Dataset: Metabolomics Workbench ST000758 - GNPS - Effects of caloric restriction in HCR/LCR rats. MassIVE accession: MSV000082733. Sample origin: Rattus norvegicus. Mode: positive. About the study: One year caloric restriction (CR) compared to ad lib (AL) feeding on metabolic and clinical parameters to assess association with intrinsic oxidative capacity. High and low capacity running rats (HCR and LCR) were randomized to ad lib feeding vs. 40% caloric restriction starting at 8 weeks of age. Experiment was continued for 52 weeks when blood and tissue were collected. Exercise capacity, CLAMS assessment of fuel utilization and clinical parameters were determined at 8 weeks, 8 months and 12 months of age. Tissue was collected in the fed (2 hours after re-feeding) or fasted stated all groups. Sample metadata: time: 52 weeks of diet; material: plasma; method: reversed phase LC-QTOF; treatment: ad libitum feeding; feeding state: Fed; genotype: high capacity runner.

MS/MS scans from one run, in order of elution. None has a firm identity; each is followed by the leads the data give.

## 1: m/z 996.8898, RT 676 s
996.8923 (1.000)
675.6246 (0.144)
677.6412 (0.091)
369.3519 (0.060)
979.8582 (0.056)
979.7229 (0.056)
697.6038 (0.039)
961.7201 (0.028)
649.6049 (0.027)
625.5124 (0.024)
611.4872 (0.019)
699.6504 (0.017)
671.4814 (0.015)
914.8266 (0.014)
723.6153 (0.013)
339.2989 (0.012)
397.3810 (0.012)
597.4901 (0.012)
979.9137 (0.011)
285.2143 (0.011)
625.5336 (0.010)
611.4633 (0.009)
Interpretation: Ion formula probably C64H118NO6+.

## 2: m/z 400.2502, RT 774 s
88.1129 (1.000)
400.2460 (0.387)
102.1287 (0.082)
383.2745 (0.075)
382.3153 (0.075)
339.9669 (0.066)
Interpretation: Low-mass fragments fit 102.1287 C6H16N+, 88.1129 C5H14N+. Candidate ion formulas, none certain: C21H38NO4S+ 0.13; C24H34NO4+ 0.08.

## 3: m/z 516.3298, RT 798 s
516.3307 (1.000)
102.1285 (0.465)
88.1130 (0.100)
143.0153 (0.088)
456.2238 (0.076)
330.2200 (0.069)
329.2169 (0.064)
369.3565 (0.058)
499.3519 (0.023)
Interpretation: Low-mass fragments fit 102.1285 C6H16N+, 88.1130 C5H14N+.
